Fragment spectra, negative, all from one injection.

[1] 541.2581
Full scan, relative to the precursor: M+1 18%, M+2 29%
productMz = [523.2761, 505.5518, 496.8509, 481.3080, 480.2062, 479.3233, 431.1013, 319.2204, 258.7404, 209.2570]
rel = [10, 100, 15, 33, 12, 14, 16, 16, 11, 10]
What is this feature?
Ion formula probably C28H42ClO8-. Another ion of the same compound would help confirm this. Much of the strong signal is not assigned to this ion. Eluted at 77.6 min. CE 35.

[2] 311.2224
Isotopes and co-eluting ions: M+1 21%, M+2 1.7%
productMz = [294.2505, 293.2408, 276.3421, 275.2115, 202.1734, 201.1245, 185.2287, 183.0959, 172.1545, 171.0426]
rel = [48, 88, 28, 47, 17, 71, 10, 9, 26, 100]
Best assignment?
Ion formula probably C18H31O4-. Much of the strong signal is not assigned to this ion. Eluted at 78.7 min. CE 35.

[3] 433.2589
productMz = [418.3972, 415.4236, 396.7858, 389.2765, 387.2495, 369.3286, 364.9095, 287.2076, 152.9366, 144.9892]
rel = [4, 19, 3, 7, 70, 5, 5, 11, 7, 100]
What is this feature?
Ion formula probably C25H37O6-. Much of the strong signal is not assigned to this ion. Eluted at 79.5 min. CE 35.

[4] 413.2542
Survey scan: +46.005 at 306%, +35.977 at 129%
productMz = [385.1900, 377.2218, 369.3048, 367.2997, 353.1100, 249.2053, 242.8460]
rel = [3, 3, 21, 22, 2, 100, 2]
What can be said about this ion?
Ion formula probably C22H37O7-. Eluted at 76.0 min. CE 35.

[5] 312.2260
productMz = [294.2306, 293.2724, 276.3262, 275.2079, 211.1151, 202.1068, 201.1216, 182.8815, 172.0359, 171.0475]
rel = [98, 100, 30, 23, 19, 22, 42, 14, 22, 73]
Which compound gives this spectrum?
Ion formula probably C18H31O4-. What was isolated is the M+1 isotope of that ion. Eluted at 80.1 min. CE 35.

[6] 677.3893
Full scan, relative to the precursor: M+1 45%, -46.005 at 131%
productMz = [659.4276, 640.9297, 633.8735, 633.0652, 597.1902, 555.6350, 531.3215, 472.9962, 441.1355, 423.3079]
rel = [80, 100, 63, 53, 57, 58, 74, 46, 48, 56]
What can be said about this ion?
Ion formula probably C37H57O11-. Much of the strong signal is not assigned to this ion. Eluted at 80.2 min. CE 35.

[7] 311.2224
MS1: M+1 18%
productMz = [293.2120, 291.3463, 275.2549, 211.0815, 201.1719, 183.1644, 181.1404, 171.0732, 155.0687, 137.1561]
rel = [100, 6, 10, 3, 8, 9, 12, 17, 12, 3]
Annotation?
Likely formula C18H32O4 ([M-H]-, ion C18H31O4-). (p = 0.82). Eluted at 77.3 min. CE 35.
Peaks: 293.2120: C18H29O3- (H2O lost)

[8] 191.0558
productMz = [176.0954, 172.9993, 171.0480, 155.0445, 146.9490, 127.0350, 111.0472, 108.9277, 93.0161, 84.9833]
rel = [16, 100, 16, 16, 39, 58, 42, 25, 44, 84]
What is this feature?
Ion formula probably C7H11O6-. Much of the strong signal is not assigned to this ion. Eluted at 74.5 min. CE 35.

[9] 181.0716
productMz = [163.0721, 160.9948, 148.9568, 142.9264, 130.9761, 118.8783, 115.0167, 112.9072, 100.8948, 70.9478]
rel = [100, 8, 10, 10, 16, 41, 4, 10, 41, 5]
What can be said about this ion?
Ion formula probably C6H13O6-. A better scan would help confirm this. Much of the strong signal is not assigned to this ion. The spectrum may be mixed. Eluted at 75.8 min. CE 35.

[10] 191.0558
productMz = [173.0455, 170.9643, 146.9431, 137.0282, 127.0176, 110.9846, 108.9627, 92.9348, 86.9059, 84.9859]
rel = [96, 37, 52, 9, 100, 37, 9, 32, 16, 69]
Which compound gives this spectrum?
Likely formula C7H12O6 ([M-H]-, ion C7H11O6-). Much of the strong signal is not assigned to this ion. Eluted at 76.4 min. CE 35.

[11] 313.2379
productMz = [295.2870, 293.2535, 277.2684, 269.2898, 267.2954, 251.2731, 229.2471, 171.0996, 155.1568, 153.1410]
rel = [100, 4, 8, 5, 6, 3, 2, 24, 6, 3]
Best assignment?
Ion formula probably C18H33O4-. A better scan would help confirm this. Much of the strong signal is not assigned to this ion. Eluted at 76.1 min. CE 35.

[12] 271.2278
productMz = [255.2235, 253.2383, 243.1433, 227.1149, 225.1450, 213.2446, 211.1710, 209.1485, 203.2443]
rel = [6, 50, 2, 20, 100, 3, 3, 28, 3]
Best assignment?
Ion formula probably C16H31O3-. Much of the strong signal is not assigned to this ion. Eluted at 81.3 min. CE 35.

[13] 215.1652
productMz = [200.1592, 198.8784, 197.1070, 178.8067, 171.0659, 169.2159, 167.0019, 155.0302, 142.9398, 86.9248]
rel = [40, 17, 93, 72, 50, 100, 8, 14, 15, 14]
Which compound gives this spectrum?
Ion formula probably C12H23O3-. Much of the strong signal is not assigned to this ion. Eluted at 78.1 min. CE 35.

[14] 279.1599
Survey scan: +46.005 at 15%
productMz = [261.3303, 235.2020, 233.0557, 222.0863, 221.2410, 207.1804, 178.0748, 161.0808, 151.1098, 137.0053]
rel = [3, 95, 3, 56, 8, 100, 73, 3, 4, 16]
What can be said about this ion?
Ion formula probably C16H23O4-. Much of the strong signal is not assigned to this ion. Eluted at 76.6 min. CE 35.

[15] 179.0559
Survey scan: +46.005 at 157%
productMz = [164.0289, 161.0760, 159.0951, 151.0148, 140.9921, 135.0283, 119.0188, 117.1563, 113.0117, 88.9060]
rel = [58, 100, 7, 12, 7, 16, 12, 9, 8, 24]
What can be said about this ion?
Ion formula probably C6H11O6-. Much of the strong signal is not assigned to this ion. Eluted at 79.1 min. CE 35.

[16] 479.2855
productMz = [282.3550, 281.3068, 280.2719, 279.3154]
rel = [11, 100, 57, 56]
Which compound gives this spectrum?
Ion formula probably C23H43O10-. Much of the strong signal is not assigned to this ion. The spectrum may be mixed. Eluted at 79.9 min. CE 35.

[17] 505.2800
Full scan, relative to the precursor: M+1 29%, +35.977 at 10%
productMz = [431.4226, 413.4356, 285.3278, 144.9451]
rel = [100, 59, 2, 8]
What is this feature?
Ion formula probably C28H41O8-. A better scan would help confirm this. Much of the strong signal is not assigned to this ion. Eluted at 77.7 min. CE 35.

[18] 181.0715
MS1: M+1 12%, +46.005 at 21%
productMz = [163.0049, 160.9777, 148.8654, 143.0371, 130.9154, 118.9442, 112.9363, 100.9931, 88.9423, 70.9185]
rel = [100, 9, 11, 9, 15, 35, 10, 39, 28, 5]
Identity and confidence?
Ion formula probably C6H13O6-. A better scan would help confirm this. Much of the strong signal is not assigned to this ion. Eluted at 75.2 min. CE 35.

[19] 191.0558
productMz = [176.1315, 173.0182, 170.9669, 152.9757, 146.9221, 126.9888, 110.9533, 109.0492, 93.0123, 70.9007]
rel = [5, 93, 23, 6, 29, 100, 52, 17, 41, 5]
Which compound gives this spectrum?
Ion formula probably C7H11O6-. Much of the strong signal is not assigned to this ion. The spectrum may be mixed. Eluted at 79.3 min. CE 35.

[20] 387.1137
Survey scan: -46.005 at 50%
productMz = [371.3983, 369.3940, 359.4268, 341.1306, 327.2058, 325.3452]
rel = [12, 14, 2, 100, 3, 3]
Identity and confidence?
Tentative formulas, best first: C16H24N2O5PS- (score 0.11, explains 39%). Eluted at 76.9 min. CE 35.

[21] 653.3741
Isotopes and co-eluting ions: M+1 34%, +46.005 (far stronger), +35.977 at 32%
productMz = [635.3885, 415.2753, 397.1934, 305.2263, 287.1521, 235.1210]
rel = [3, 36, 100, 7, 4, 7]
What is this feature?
Tentative formulas, best first: C44H49N2O3- (score 0.14, explains 77%). Eluted at 78.7 min. CE 35.

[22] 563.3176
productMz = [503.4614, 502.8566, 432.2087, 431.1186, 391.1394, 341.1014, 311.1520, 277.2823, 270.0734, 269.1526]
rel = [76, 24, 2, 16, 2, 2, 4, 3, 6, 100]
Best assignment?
Ion formula probably C27H49NO9P-. What was isolated is the M+1 isotope of that ion. The spectrum may be mixed. Eluted at 76.6 min. CE 35.

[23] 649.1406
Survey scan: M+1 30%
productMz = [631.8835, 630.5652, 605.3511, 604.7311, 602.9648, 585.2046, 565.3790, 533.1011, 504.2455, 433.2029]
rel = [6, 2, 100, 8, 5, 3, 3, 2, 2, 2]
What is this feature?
Ion formula probably C29H29O17-. A better scan would help confirm this. Much of the strong signal is not assigned to this ion. Eluted at 74.8 min. CE 35.

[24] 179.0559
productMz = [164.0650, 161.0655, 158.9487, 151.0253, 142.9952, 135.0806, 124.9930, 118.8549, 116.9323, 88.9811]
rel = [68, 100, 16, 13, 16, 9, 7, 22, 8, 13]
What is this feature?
Ion formula probably C6H11O6-. Much of the strong signal is not assigned to this ion. The spectrum may be mixed. Eluted at 76.3 min. CE 35.

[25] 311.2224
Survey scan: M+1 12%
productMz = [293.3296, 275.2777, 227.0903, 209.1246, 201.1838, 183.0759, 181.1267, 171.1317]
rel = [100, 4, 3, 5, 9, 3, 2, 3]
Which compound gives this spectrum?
Ion formula probably C18H31O4-. Much of the strong signal is not assigned to this ion. Eluted at 76.7 min. CE 35.

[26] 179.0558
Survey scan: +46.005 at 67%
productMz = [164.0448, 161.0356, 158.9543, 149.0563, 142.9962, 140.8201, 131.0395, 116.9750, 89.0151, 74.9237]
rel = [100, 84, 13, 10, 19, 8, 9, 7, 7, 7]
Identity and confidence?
Ion formula probably C6H11O6-. A better scan would help confirm this. Much of the strong signal is not assigned to this ion. Eluted at 80.9 min. CE 35.

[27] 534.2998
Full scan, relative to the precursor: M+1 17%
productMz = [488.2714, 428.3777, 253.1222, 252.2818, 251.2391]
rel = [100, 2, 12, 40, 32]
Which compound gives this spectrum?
Tentative formulas, best first: C29H45NO6P- (score 0.53, explains 72%). The first would be C29H46NO6P as [M-H]-. Under C29H45NO6P-: assigned ions: 253.1222 C10H22O5P-, 251.2391 C17H31O-. Eluted at 77.2 min. CE 35.

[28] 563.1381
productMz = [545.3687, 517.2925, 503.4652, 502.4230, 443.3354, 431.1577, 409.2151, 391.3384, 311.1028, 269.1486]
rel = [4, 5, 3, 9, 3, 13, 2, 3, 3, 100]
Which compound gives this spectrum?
Ion formula probably C26H27O14-. A better scan would help confirm this. Much of the strong signal is not assigned to this ion. The spectrum may be mixed. Eluted at 79.4 min. CE 35.

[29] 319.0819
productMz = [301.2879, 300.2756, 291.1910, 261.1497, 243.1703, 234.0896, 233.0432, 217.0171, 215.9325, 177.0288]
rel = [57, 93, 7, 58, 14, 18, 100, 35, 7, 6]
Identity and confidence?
Ion formula probably C16H15O7-. Much of the strong signal is not assigned to this ion. Eluted at 75.1 min. CE 35.

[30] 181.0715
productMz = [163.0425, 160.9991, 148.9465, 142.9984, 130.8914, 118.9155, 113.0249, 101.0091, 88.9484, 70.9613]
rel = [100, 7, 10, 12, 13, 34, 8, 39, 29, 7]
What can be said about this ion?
Ion formula probably C6H13O6-. Much of the strong signal is not assigned to this ion. The spectrum may be mixed. Eluted at 74.7 min. CE 35.

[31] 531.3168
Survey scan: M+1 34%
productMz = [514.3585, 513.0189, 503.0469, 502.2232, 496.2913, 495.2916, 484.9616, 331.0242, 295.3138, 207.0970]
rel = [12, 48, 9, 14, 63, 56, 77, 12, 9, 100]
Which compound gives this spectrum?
Ion formula probably C27H47O10-. Much of the strong signal is not assigned to this ion. Eluted at 79.6 min. CE 35.

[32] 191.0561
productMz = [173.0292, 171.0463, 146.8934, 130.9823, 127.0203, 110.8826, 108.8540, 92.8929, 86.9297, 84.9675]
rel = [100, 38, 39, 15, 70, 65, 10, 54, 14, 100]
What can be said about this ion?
Ion formula probably C7H11O6-. Much of the strong signal is not assigned to this ion. Eluted at 80.0 min. CE 35.

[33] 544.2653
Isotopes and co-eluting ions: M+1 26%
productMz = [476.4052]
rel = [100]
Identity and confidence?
Ion formula probably C24H44NNaO9P-. Another ion of the same compound would help confirm this. Much of the strong signal is not assigned to this ion. Eluted at 79.8 min. CE 35.

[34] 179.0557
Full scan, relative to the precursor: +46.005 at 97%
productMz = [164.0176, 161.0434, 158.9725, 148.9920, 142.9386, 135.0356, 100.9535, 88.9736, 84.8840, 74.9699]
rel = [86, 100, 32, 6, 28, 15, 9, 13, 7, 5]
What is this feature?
Ion formula probably C6H11O6-. Much of the strong signal is not assigned to this ion. Eluted at 77.4 min. CE 35.

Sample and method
Listed for the study as a whole: Petroselinum crispum, blank sample
Mass spectrometer: LTQ-FT (Thermo Fisher Scientific)
Run details: tissue: shoot; organism: Petroselinum crispum; treatment: cultivation shelf grown
Data set: LC-MS analysis of parsley
Repository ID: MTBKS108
